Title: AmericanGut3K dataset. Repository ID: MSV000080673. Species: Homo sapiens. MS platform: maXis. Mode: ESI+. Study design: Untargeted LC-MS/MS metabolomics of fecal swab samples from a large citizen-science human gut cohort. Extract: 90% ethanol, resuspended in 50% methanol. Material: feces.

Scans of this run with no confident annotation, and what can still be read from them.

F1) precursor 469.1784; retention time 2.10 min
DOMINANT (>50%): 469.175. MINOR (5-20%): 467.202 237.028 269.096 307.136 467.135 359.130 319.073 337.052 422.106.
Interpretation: Ion formula probably C19H30N2NaO10+. Another ion of the same compound would help confirm this.
Fragment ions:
- m/z 469.175 precursor
- m/z 359.130 C14H24NaO9+
- m/z 337.052 C13H14NaO9+
- m/z 319.073 C9H16N2NaO9+
- m/z 269.096 C8H17N2O8+

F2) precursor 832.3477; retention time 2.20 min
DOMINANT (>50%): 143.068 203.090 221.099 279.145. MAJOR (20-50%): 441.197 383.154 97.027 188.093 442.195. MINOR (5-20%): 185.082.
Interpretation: No formula scored well. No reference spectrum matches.

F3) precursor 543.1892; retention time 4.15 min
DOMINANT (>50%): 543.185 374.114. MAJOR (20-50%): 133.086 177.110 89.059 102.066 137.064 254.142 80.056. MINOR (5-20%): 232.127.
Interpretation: By mass alone: 102.066 C3H8N3O+, 89.059 C4H9O2+. Commonly read as 89.059 (polyethylene glycol unit), though other structures fit. No formula scored well. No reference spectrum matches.

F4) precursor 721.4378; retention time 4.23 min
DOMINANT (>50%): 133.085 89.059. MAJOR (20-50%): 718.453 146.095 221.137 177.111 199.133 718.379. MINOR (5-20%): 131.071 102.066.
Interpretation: Ion formula probably C36H65O14+.
Fragment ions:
- m/z 221.137 C10H21O5+
- m/z 199.133 C11H19O3+
- m/z 133.085 C6H13O3+
- m/z 89.059 C4H9O2+

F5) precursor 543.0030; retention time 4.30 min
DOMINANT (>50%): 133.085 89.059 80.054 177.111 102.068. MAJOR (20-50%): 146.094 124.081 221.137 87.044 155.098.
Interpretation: By mass alone: 89.059 C4H9O2+, 87.044 C4H7O2+. Commonly read as 89.059 (polyethylene glycol unit), though other structures fit. No formula scored well. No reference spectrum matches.

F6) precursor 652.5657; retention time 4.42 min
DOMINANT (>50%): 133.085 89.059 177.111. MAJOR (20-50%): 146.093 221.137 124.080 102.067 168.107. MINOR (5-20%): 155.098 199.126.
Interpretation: By mass alone: 89.059 C4H9O2+. Commonly read as 89.059 (polyethylene glycol unit), though other structures fit. No formula scored well. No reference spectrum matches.

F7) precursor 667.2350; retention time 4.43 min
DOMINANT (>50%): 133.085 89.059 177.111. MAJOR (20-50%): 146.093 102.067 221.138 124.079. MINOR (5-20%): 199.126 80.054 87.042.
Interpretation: By mass alone: 89.059 C4H9O2+. Commonly read as 89.059 (polyethylene glycol unit), though other structures fit. No formula scored well. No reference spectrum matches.

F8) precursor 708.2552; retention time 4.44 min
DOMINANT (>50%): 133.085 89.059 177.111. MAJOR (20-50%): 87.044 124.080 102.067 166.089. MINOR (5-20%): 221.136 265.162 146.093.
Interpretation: By mass alone: 89.059 C4H9O2+, 87.044 C4H7O2+. Commonly read as 89.059 (polyethylene glycol unit), though other structures fit. No formula scored well. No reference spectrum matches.

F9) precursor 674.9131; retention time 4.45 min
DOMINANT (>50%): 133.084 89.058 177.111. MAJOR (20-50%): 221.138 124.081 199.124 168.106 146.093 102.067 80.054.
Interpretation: By mass alone: 89.058 C4H9O2+. Commonly read as 89.058 (polyethylene glycol unit), though other structures fit. No formula scored well. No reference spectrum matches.

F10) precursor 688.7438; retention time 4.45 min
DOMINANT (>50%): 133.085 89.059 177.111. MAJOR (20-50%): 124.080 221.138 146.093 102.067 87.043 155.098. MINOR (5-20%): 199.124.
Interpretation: By mass alone: 89.059 C4H9O2+. Commonly read as 89.059 (polyethylene glycol unit), though other structures fit. No formula scored well. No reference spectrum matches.

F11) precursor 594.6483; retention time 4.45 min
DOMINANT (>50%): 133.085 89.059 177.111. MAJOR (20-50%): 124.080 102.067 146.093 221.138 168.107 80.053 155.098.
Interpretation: By mass alone: 89.059 C4H9O2+. Commonly read as 89.059 (polyethylene glycol unit), though other structures fit. No formula scored well. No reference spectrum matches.

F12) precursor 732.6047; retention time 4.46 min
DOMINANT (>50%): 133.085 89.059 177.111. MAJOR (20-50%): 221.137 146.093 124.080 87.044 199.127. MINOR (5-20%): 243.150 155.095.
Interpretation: By mass alone: 89.059 C4H9O2+, 87.044 C4H7O2+. Commonly read as 89.059 (polyethylene glycol unit), though other structures fit. No formula scored well. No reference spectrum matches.

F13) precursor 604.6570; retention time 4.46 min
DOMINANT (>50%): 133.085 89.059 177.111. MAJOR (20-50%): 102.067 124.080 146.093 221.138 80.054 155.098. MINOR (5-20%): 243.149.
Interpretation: By mass alone: 89.059 C4H9O2+. Commonly read as 89.059 (polyethylene glycol unit), though other structures fit. No formula scored well. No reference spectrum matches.

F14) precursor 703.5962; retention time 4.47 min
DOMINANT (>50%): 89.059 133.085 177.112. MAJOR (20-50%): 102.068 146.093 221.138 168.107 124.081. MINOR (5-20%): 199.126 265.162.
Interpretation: By mass alone: 89.059 C4H9O2+. Commonly read as 89.059 (polyethylene glycol unit), though other structures fit. No formula scored well. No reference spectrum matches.

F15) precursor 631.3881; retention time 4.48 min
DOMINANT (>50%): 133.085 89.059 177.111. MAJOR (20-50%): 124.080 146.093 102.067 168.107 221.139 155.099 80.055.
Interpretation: C29H59O14+; most likely C29H58O14 as [M+H]+. No structure assigned.
Fragment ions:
- m/z 221.139 C10H21O5+
- m/z 133.085 C6H13O3+
- m/z 89.059 C4H9O2+
